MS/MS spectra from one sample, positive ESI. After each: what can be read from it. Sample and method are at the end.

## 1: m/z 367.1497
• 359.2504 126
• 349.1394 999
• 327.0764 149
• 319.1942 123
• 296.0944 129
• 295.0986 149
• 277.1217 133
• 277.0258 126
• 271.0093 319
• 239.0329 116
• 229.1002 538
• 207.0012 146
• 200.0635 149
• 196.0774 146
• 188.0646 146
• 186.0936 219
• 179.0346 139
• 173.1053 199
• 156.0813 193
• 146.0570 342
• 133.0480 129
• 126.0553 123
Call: Composition C17H23N2O7+; not identified further. This scan alone may not settle the call. Eluted at 112 s.

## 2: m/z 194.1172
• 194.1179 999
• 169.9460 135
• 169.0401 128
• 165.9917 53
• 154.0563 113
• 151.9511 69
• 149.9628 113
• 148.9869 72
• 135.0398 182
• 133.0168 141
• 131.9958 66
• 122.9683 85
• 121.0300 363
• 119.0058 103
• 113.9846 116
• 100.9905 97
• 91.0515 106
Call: Composition C11H16NO2+; not identified further. This scan alone may not settle the call. Some main peaks are unassigned, so the spectrum may be mixed. Eluted at 113 s.

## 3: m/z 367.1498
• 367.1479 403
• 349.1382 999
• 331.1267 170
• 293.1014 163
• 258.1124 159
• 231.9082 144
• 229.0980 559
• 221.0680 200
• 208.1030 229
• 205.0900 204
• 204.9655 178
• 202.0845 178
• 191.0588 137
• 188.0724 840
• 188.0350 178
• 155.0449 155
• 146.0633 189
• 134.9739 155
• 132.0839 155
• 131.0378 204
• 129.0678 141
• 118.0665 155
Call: Tentative composition C20H24NaO5+. This scan alone may not settle the call. Some main peaks are unassigned, so the spectrum may be mixed. Eluted at 113 s.

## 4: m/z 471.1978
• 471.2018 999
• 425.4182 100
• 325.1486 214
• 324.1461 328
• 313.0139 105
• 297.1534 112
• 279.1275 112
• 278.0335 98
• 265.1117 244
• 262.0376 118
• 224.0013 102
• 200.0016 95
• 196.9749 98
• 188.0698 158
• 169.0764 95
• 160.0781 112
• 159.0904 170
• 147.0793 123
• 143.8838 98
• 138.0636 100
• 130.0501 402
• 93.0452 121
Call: No confident formula. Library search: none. Eluted at 115 s.

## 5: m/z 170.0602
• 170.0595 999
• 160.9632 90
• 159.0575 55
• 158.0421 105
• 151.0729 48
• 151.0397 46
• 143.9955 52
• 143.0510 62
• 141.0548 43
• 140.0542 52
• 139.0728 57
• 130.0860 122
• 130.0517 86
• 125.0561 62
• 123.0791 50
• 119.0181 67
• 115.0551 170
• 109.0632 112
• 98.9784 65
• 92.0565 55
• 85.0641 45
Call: Composition C11H8NO+; not identified further. This scan alone may not settle the call. Eluted at 116 s.

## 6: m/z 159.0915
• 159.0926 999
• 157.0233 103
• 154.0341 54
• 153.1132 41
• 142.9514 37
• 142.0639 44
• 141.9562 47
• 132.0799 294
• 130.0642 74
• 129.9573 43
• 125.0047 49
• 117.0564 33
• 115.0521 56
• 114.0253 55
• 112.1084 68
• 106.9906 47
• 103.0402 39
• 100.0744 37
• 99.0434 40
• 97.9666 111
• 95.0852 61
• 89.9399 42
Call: Likely formula C10H10N2 ([M+H]+, ion C10H11N2+). Eluted at 117 s.

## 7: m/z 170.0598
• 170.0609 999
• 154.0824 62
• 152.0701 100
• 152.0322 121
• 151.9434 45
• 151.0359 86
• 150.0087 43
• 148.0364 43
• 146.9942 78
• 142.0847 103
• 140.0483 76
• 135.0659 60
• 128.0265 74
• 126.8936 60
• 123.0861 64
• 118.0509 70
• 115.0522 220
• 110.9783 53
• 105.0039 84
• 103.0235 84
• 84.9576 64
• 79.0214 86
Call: Composition C11H8NO+; not identified further. This scan alone may not settle the call. Eluted at 117 s.

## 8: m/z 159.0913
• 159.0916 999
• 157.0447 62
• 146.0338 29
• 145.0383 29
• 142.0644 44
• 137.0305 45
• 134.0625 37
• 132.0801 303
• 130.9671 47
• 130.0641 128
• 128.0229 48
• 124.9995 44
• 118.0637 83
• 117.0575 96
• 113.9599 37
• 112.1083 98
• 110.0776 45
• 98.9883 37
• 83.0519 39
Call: Likely formula C10H10N2 ([M+H]+, ion C10H11N2+). Eluted at 118 s.

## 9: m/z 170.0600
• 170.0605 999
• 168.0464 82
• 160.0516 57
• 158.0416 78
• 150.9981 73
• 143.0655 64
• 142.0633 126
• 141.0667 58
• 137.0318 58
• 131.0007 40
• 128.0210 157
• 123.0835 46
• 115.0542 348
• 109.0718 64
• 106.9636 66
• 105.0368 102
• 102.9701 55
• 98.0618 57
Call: Composition C11H8NO+; not identified further. Eluted at 118 s.

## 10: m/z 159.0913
• 159.0920 999 <precursor>
• 156.9608 28
• 142.0658 166
• 141.0901 24
• 134.0091 31
• 133.0819 21
• 132.9471 29
• 132.0808 348 <C9H10N+ (HCN lost)>
• 131.9734 28
• 130.0647 112 <C9H8N+ (CH3N lost)>
• 130.0112 15
• 118.0627 32
• 117.0575 90 <C8H7N+•>
• 115.0528 155
• 112.1131 81
• 112.0178 33
• 110.9748 26
• 105.0660 29
• 105.0332 28
• 98.9123 19
• 95.9722 31
• 83.0545 33
Call: Likely formula C10H10N2 ([M+H]+, ion C10H11N2+). This scan alone may not settle the call. Confidence 0.80. Eluted at 119 s.
Structure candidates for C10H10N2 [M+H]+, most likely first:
1,2,3,4-tetrahydropyrrolo[2,3-b]indole, c1ccc2c3c([nH]c2c1)NCC3: 34%
3-(aziridin-2-yl)-1H-indole, c1ccc2c(C3CN3)c[nH]c2c1: 5%
2-(1H-indol-3-yl)ethanimine, N=CCc1c[nH]c2ccccc12: 3%
other: 58%

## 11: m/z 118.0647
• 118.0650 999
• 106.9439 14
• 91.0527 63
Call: Composition C8H8N+; not identified further. This scan alone may not settle the call. Eluted at 119 s.

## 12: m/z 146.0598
• 146.0601 982 <precursor>
• 119.0676 99
• 118.0646 999 <C8H8N+ (CO lost)>
• 117.0559 28
• 98.9874 26
• 86.0964 36
• 84.9605 62
Call: Composition C9H8NO+; not identified further. This scan alone may not settle the call. Confidence 0.98. Eluted at 120 s.

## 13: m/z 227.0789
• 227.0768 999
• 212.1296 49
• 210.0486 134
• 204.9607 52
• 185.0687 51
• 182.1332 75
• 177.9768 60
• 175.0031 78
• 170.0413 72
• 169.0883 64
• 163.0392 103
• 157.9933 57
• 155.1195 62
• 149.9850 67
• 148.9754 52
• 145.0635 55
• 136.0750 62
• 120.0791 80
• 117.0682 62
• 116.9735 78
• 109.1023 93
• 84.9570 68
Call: Precursor loses C2H2O to 185.0687. Fragments with one fitting formula: 136.0750 C8H10NO+. No confident formula. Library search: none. Eluted at 120 s.

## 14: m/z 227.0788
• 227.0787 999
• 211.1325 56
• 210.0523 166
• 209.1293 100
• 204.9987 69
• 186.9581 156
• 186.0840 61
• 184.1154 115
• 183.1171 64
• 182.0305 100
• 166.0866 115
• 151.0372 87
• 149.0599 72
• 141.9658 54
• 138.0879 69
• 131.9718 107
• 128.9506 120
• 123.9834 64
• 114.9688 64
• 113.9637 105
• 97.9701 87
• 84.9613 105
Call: Composition C11H12N2NaO2+; not identified further. This ion alone may not settle the call. Eluted at 121 s.

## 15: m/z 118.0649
• 118.0651 999 <precursor>
• 115.0525 20
• 91.0536 35 <C7H7+ (HCN lost)>
• 90.0487 9
Call: Composition C8H8N+; not identified further. This scan alone may not settle the call. Confidence 0.98. Eluted at 122 s.

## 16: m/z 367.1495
• 367.1505 250 <precursor>
• 350.1406 255
• 349.1409 999
• 332.1133 193
• 331.1263 183
• 276.1223 191 <C15H18NO4+ (C2H5NO3 lost)>
• 258.1129 102 <C15H16NO3+ (C2H7NO4 lost)>
• 230.0981 66
• 229.0972 639 <C13H13N2O2+ (C4H10O5 lost)>
• 218.0693 98
• 205.1009 127 <C16H13+ (CH10N2O7 lost)>
• 202.0853 61 <C12H12NO2+ (C5H11NO5 lost)>
• 188.0707 533 <C11H10NO2+ (C6H13NO5 lost)>
• 183.0908 87 <C12H11N2+ (C5H12O7 lost)>
• 170.0586 95
• 168.0791 86
• 156.0831 62
• 146.0571 216
• 144.0805 228 <C10H10N+>
• 132.0808 86 <C9H10N+>
• 130.0629 135
• 85.0280 76 <C4H5O2+>
Call: Composition C17H23N2O7+; not identified further. Confidence 1.00. Eluted at 124 s.

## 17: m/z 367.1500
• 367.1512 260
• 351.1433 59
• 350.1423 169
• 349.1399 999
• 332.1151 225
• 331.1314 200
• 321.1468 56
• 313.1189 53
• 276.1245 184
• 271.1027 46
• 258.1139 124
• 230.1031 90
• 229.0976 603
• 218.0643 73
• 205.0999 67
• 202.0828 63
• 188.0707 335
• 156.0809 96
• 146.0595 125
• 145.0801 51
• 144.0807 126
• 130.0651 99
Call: Composition C17H23N2O7+; not identified further. Eluted at 125 s.

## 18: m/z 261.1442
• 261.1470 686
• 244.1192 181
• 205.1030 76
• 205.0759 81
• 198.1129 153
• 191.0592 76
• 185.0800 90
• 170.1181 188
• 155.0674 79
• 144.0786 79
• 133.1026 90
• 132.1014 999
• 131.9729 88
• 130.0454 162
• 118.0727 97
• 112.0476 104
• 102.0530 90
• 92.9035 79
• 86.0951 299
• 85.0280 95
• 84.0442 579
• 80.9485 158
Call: Precursor loses C5H7NO3 to 132.1014. Ranked ion formulas (unconfirmed): C11H21N2O5+ (score 0.62, explains 30%). If right, neutral C11H20N2O5, [M+H]+. Under C11H21N2O5+: main product ions: 198.1129 C10H16NO3+, 185.0800 C9H13O4+, 170.1181 C9H16NO2+, 132.1014 C6H14NO2+, 85.0280 C4H5O2+, 84.0442 C4H6NO+. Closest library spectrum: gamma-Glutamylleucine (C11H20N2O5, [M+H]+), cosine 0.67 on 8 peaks; too weak to name it. Eluted at 125 s.

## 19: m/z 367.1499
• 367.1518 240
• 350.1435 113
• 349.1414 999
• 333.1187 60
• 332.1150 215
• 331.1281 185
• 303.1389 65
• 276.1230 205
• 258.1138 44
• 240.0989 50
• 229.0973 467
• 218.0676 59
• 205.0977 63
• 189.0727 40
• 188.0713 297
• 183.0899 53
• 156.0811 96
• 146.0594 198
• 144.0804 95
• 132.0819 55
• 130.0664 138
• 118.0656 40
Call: Composition C17H23N2O7+; not identified further. Eluted at 126 s.

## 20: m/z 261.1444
• 261.1429 999 <precursor>
• 244.1168 286 <C11H18NO5+ (NH3 lost)>
• 227.1137 68
• 226.1446 81
• 221.0042 76
• 219.0499 66
• 211.0511 81
• 202.0492 86
• 198.1193 253
• 176.0822 66
• 158.9705 65
• 144.9792 69
• 141.9584 76
• 133.1013 86 <C10H13+ (CH8N2O5 lost)>
• 132.1022 708 <C6H14NO2+ (C5H7NO3 lost)>
• 131.0546 83
• 131.0026 101
• 126.0900 69
• 110.0674 69
• 101.9398 61
• 86.0961 840 <C5H12N+ (C6H9NO5 lost)>
• 84.0445 643 <C4H6NO+ (C7H15NO4 lost)>
Call: [M+H]+ of C11H20N2O5; a weak lead is gamma-Glutamylleucine, CC(C)CC(NC(=O)CCC(N)C(=O)O)C(=O)O or something close to it. Class: Carboxylic acids and derivatives. Confidence 0.58. Eluted at 127 s.
Structure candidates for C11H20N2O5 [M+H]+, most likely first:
gamma-Glutamylleucine, CC(C)CC(NC(=O)CCC(N)C(=O)O)C(=O)O: 45%
gamma-Glu-Ile, CCC(C)C(NC(=O)CCC(N)C(=O)O)C(=O)O: 21%
Glu-Leu, CC(C)CC(NC(=O)C(N)CCC(=O)O)C(=O)O: 4%
other: 30%

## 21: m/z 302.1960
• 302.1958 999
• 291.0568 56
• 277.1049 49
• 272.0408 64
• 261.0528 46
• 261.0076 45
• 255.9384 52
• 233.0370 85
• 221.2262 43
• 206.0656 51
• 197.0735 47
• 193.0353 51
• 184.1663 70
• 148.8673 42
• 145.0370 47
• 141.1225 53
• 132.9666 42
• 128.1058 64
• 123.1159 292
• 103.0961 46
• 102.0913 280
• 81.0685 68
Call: Likely formula C15H27NO5 ([M+H]+, ion C15H28NO5+). Eluted at 127 s.

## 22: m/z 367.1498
• 367.1487 398
• 350.1452 179
• 349.1392 999 <C17H21N2O6+ (H2O lost)>
• 333.1190 58
• 332.1197 178
• 331.1339 184
• 276.1243 62
• 271.1107 76
• 230.0910 69
• 229.0977 603
• 218.0724 70
• 205.0891 59
• 188.0742 186
• 183.0968 115 <C5H15N2O5+ (C12H8O2 lost)>
• 181.0723 57
• 172.0602 59 <C7H10NO4+ (C10H13NO3 lost)>
• 156.0806 163 <C11H10N+>
• 147.0629 86
• 146.0603 186 <C9H8NO+>
• 144.0797 191 <C10H10N+>
• 132.0809 60 <C9H10N+>
• 130.0641 128 <C9H8N+>
Call: Tentative composition C17H23N2O7+. Confidence 0.55. Eluted at 127 s.

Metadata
Source: Homo sapiens
Acquired on: maXis 4G
Study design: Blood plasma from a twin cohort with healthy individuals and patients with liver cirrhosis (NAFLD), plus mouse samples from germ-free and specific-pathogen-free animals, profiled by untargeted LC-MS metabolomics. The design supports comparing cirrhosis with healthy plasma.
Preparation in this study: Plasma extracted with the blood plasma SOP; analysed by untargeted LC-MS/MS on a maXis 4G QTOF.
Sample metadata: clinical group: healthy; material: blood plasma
Study: Nobel twin study blood plasma
MassIVE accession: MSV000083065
